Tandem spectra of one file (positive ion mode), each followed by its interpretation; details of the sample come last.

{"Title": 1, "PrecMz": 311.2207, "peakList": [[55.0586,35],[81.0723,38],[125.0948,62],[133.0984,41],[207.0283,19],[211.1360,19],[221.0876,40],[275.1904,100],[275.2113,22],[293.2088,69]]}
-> Formula: undetermined. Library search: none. Retention time: 1257 s.

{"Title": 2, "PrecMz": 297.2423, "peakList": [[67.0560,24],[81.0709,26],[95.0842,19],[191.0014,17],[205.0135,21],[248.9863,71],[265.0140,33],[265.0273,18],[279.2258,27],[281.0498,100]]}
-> Ion formula probably C18H33O3+. The call may need more than this one scan. Some main peaks are unassigned, so the spectrum may be mixed. Retention time: 1258 s.

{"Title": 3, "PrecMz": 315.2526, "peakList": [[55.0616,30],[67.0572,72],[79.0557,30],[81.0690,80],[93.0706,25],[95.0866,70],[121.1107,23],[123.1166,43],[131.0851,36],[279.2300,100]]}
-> Ion formula C18H35O4+; adduct and structure open. Class: Fatty Acyls. This scan alone may not settle the call. (p = 0.94). Retention time: 1258 s.
Peaks:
279.2300 C18H31O2+ (2 H2O lost)
131.0851 C10H11+
123.1166 C9H15+
95.0866 C7H11+
93.0706 C7H9+
81.0690 C6H9+

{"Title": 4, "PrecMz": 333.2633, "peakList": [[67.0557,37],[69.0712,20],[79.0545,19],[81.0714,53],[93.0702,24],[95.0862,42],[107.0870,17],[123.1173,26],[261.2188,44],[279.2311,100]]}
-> Precursor loses 3 H2O to 279.2311. Fragments with one fitting formula: 123.1173 C9H15+, 95.0862 C7H11+, 93.0702 C7H9+, 79.0545 C6H7+, 69.0712 C5H9+. Formula: undetermined. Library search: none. Retention time: 1258 s.

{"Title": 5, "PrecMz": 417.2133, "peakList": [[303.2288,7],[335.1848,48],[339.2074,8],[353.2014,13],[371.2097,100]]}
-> Precursor loses CH2O2 to 371.2097. Candidate ion formulas, none certain: C19H34N2O6P+, score 0.20. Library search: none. Retention time: 1259 s.

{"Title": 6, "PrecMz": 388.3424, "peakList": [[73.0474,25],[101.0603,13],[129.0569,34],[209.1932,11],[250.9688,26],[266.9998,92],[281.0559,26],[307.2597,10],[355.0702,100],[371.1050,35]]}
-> Reads as siloxane background ion. (p = 0.95). Retention time: 1261 s.

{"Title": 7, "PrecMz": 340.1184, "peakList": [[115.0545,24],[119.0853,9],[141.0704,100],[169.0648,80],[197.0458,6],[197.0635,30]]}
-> Ion formula probably C19H18NO5+. (p = 0.59). Retention time: 1265 s.
Peaks:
197.0458 C9H9O5+
169.0648 C12H9O+
141.0704 C11H9+
119.0853 C9H11+
115.0545 C9H7+

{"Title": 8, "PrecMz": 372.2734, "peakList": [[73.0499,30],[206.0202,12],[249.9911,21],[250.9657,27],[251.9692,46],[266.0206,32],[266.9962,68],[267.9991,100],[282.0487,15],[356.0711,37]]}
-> Ion formula probably C20H38NO5+. Another ion of the same compound would help confirm this. Some main peaks are unassigned, so the spectrum may be mixed. Retention time: 1266 s.

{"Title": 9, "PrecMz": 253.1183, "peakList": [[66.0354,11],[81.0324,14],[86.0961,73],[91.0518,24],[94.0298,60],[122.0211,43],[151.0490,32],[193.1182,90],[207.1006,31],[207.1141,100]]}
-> Likely formula C12H16N2O4 ([M+H]+, ion C12H17N2O4+). (p = 0.89). Retention time: 1269 s.
Peaks:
207.1141 C11H15N2O2+ (CH2O2 lost)
94.0298 C5H4NO+
86.0961 C5H12N+
81.0324 C5H5O+

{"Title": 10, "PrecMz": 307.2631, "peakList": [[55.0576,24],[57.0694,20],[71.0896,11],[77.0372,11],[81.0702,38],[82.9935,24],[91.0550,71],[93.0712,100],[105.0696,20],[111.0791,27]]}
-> Tentatively mestanolone m, CC12CCC(O)CC1CCC1C2CCC2(C)C1CCC2(C)O (C20H34O2, [M+H]+). Class: Fatty Acyls. (p = 0.57). Retention time: 1271 s.
Chance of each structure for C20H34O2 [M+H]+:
mestanolone m, CC12CCC(O)CC1CCC1C2CCC2(C)C1CCC2(C)O: 57%
other: 43%
Peaks:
105.0696 C8H9+
93.0712 C7H9+
91.0550 C7H7+
81.0702 C6H9+
57.0694 C4H9+

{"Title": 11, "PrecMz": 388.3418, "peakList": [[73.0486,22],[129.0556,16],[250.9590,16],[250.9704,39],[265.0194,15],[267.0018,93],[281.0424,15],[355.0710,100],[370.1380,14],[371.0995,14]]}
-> Reads as siloxane background ion. (p = 0.95). Retention time: 1272 s.

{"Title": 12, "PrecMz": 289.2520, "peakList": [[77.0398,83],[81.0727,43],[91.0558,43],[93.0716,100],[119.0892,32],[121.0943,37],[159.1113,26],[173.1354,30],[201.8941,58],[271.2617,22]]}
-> Likely formula C20H32O ([M+H]+, ion C20H33O+). Some main peaks are unassigned, so the spectrum may be mixed. Retention time: 1273 s.

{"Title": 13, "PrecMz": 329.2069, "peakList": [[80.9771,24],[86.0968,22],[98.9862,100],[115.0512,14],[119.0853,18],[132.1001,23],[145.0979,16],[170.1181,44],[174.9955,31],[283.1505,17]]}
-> Fragments with one fitting formula: 119.0853 C9H11+, 86.0968 C5H12N+. Often a marker: 86.0968 (leucine or isoleucine immonium); isomers are possible. Formula: undetermined. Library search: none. Retention time: 1273 s.

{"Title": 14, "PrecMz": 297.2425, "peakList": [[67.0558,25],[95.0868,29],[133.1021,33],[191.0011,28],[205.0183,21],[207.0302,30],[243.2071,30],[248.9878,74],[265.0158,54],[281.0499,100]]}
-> Fragments with one fitting formula: 95.0868 C7H11+. Formula: undetermined. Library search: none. Retention time: 1276 s.

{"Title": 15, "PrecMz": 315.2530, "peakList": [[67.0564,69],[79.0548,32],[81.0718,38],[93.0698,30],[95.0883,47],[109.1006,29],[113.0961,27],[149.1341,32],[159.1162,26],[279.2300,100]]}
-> Ion formula C18H35O4+; adduct and structure open. This scan alone may not settle the call. Some main peaks are unassigned, so the spectrum may be mixed. Retention time: 1276 s.

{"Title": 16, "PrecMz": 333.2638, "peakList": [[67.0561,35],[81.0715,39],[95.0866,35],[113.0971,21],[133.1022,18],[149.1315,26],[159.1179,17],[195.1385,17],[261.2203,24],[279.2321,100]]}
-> Ion formula probably C18H37O5+. Another ion of the same compound would help confirm this. (p = 0.85). Retention time: 1276 s.
Peaks:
279.2321 C18H31O2+ (3 H2O lost)
261.2203 C18H29O+ (H8O4 lost)
159.1179 C12H15+
149.1315 C11H17+
133.1022 C10H13+
113.0971 C7H13O+
95.0866 C7H11+

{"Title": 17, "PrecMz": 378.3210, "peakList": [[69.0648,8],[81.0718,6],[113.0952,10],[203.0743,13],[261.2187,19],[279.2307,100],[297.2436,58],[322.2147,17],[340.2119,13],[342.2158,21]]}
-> Candidate ion formulas, none certain: C20H44NO5+, score 0.56. Under C20H44NO5+: peaks explained: 297.2436 C18H33O3+, 279.2307 C18H31O2+, 113.0952 C7H13O+. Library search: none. Retention time: 1276 s.

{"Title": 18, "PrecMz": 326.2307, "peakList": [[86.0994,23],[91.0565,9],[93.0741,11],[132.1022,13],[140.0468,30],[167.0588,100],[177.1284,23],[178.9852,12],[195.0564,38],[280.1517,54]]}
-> Ion formula probably C18H32NO4+. This scan alone may not settle the call. (p = 0.74). Retention time: 1278 s.
Chance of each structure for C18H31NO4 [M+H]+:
10-Nitrolinoleic acid, CCCCCC=CCC(=CCCCCCCCC(=O)O)[N+](=O)[O-]: 9%
N-[[3-Hydroxy-2-(2-pentenyl)cyclopentyl]acetyl]isoleucine, CCC=CCC1C(O)CCC1CC(=O)NC(C(=O)O)C(C)CC: 6%
other: 85%
Peaks:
177.1284 C12H17O+
132.1022 C6H14NO2+

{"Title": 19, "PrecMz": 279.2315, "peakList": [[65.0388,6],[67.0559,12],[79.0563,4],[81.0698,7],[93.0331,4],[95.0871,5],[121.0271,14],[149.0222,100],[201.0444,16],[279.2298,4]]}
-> Ion formula probably C18H31O2+. Another ion of the same compound would help confirm this. Some main peaks are unassigned, so the spectrum may be mixed. Retention time: 1289 s.

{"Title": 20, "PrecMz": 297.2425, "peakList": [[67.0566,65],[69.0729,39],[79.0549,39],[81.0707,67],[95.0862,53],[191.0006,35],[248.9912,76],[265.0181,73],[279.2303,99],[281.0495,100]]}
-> Ion formula probably C18H33O3+. Some main peaks are unassigned, so the spectrum may be mixed. Retention time: 1289 s.

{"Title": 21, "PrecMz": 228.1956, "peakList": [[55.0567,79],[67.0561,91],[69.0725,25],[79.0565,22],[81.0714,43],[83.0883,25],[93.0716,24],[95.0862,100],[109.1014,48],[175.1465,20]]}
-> Ion formula C13H26NO2+; adduct and structure open. This scan alone may not settle the call. Some main peaks are unassigned, so the spectrum may be mixed. Retention time: 1297 s.

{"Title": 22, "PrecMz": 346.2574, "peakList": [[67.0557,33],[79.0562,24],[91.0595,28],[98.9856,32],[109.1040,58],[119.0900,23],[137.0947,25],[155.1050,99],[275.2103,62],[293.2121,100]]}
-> Ion formula C18H36NO5+; adduct and structure open. Some main peaks are unassigned, so the spectrum may be mixed. Retention time: 1299 s.

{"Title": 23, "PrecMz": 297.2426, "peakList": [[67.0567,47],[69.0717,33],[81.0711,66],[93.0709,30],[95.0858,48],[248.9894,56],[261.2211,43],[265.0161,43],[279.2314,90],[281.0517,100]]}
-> Ion formula probably C18H33O3+. Some main peaks are unassigned, so the spectrum may be mixed. Retention time: 1300 s.

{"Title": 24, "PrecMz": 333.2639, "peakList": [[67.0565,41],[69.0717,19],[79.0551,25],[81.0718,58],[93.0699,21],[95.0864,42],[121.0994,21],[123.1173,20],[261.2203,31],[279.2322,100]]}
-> Ion formula probably C18H37O5+. Another ion of the same compound would help confirm this. (p = 0.83). Retention time: 1300 s.
Peaks:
279.2322 C18H31O2+ (3 H2O lost)
261.2203 C18H29O+ (H8O4 lost)
123.1173 C9H15+
95.0864 C7H11+
93.0699 C7H9+
79.0551 C6H7+

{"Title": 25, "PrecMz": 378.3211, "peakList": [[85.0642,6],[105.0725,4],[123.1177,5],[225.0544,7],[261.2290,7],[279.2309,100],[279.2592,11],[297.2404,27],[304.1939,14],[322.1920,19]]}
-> Candidate ion formulas, none certain: C20H44NO5+, score 0.54. Under C20H44NO5+: main product ions: 297.2404 C18H33O3+, 279.2309 C18H31O2+, 123.1177 C9H15+, 85.0642 C5H9O+. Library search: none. Retention time: 1300 s.

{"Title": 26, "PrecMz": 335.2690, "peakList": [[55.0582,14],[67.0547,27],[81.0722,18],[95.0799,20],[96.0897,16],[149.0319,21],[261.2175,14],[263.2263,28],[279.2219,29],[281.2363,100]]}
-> Precursor loses 3 H2O to 281.2363. Fragments with one fitting formula: 67.0547 C5H7+. Candidate ion formulas, none certain: C20H35N2O2+, score 0.14. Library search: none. Retention time: 1301 s.

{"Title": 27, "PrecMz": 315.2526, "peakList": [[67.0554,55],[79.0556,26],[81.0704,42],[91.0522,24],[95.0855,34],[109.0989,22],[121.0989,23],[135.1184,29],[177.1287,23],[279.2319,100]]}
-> Likely formula C18H34O4 ([M+H]+, ion C18H35O4+). This scan alone may not settle the call. (p = 0.86). Retention time: 1306 s.
Peaks:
279.2319 C18H31O2+ (2 H2O lost)
95.0855 C7H11+
81.0704 C6H9+
67.0554 C5H7+

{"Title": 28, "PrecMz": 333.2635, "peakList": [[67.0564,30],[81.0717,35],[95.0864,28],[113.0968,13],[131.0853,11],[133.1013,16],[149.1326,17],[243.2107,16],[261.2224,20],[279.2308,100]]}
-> Ion formula probably C18H37O5+. Another ion of the same compound would help confirm this. (p = 0.82). Retention time: 1307 s.
Peaks:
279.2308 C18H31O2+ (3 H2O lost)
261.2224 C18H29O+ (H8O4 lost)
243.2107 C18H27+ (H10O5 lost)
149.1326 C11H17+
133.1013 C10H13+
131.0853 C10H11+
113.0968 C7H13O+
95.0864 C7H11+

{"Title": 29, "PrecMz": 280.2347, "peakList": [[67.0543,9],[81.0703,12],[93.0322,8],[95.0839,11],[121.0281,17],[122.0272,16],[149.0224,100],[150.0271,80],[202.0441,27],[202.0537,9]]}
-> Fragments with one fitting formula: 67.0543 C5H7+. Formula: undetermined. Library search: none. Retention time: 1316 s.

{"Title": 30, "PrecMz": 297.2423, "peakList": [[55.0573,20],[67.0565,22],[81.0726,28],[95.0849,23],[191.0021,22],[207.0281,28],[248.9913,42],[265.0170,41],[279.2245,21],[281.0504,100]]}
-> Ion formula probably C18H33O3+. The call may need more than this one scan. Some main peaks are unassigned, so the spectrum may be mixed. Retention time: 1317 s.

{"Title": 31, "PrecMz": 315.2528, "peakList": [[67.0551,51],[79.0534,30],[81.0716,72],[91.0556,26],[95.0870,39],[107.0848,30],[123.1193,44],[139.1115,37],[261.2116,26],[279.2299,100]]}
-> Ion formula probably C18H35O4+. Another ion of the same compound would help confirm this. (p = 0.52). Retention time: 1317 s.
Peaks:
279.2299 C18H31O2+ (2 H2O lost)
139.1115 C9H15O+
107.0848 C8H11+
91.0556 C7H7+
79.0534 C6H7+
67.0551 C5H7+

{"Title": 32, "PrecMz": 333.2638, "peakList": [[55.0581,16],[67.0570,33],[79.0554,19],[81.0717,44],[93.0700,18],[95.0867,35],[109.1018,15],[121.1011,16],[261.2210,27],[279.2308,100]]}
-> Fragments with one fitting formula: 121.1011 C9H13+, 109.1018 C8H13+, 95.0867 C7H11+, 93.0700 C7H9+, 79.0554 C6H7+. Formula: undetermined. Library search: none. Retention time: 1317 s.

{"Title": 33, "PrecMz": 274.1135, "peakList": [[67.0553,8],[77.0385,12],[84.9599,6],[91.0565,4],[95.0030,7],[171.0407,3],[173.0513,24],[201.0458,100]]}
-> Fragments with one fitting formula: 67.0553 C5H7+. Formula: undetermined. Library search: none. Retention time: 1318 s.

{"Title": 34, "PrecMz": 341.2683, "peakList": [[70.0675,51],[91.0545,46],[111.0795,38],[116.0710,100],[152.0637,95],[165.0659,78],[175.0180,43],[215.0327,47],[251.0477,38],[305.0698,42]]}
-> Fragments with one fitting formula: 116.0710 C5H10NO2+, 91.0545 C7H7+. Often a marker: 91.0545 (benzyl or tropylium); isomers are possible. Formula: undetermined. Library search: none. Retention time: 1318 s.

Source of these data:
Source given for the study: vinegar
Acquired on: Agilent 5977B,  TripleTOF5600
Material: commercial vinegar
Dataset: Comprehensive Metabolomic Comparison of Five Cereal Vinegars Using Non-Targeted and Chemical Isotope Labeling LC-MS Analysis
Tags: GC-MS, LC-MS
MassIVE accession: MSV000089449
